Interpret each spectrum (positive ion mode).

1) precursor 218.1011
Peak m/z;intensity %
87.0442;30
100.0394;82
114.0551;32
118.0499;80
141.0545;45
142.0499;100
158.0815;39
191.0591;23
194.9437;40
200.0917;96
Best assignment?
Low-mass fragments fit 142.0499 C6H8NO3+, 118.0499 C4H8NO3+, 114.0551 C5H8NO2+, 100.0394 C4H6NO2+, 87.0442 C4H7O2+. Retention time: 2.1 min.

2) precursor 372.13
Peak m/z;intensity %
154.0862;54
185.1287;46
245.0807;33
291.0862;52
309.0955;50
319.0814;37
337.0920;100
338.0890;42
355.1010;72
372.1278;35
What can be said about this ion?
No annotation. Retention time: 2.1 min.

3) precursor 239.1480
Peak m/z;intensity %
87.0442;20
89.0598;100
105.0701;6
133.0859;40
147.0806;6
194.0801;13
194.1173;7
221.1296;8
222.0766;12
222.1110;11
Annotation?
Low-mass fragments fit 105.0701 C8H9+, 89.0598 C4H9O2+. Possible markers: 89.0598 (polyethylene glycol unit). Retention time: 2.1 min.

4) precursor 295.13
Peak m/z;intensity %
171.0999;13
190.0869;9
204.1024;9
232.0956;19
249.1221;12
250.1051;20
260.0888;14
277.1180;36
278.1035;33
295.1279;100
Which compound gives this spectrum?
Probably not a sample metabolite as such: calcium adduct ion, CaC11H24N2O3Na+. Retention time: 2.1 min.

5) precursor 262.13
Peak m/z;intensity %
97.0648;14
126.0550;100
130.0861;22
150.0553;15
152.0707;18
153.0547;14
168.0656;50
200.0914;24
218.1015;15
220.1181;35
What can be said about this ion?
Not annotated. Retention time: 2.1 min.

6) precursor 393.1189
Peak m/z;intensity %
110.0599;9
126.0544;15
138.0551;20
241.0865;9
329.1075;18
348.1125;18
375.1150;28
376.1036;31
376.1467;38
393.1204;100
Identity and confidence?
Not annotated. Retention time: 2.1 min.

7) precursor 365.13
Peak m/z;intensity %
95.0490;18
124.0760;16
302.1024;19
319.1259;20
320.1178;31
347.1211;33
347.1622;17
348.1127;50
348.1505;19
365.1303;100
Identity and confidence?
No annotation. Retention time: 2.1 min.

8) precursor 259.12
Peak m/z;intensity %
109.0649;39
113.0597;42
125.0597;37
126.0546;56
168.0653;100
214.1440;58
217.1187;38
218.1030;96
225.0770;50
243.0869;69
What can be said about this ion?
No annotation. Retention time: 2.1 min.

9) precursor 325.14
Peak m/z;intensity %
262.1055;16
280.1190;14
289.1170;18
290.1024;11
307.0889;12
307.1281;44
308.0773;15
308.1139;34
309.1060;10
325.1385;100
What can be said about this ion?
Unknown. Retention time: 2.1 min.

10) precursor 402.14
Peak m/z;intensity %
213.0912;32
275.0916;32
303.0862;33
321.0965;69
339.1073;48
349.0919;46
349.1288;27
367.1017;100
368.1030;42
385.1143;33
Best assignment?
No confident match or formula. Retention time: 2.1 min.

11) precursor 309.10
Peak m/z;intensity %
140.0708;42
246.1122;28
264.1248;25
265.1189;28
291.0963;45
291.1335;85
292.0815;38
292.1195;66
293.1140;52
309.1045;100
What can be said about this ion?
Unassigned. Retention time: 2.1 min.

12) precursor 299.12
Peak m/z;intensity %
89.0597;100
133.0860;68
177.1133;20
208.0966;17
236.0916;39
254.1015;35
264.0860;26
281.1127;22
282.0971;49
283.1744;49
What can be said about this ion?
Probably not a sample metabolite as such: calcium adduct ion, CaC10H27O5S+. Retention time: 2.1 min.

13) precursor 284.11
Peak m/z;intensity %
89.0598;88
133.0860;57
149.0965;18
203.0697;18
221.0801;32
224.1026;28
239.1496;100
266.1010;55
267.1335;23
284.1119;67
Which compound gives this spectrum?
Low-mass fragments fit 89.0598 C4H9O2+. Possible markers: 89.0598 (polyethylene glycol unit). Retention time: 2.1 min.

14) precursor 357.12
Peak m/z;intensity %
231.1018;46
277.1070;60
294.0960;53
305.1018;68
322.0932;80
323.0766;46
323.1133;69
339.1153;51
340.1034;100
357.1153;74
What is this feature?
Probably not a sample metabolite as such: calcium adduct ion, CaC13H23N3O6+. Retention time: 2.2 min.

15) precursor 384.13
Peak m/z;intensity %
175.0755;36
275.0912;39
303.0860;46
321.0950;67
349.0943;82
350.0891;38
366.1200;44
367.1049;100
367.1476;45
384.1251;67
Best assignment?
Not annotated. Retention time: 2.2 min.

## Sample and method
Source given for the study: environmental samples
Acquired on: Q Exactive
Study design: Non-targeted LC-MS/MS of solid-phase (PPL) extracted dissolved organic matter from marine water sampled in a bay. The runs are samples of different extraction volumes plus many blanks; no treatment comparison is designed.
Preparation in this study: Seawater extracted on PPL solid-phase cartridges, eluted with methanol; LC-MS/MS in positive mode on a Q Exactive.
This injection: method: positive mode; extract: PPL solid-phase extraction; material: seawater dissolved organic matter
Project: Marine DOM Hawaii K-Bay Survey
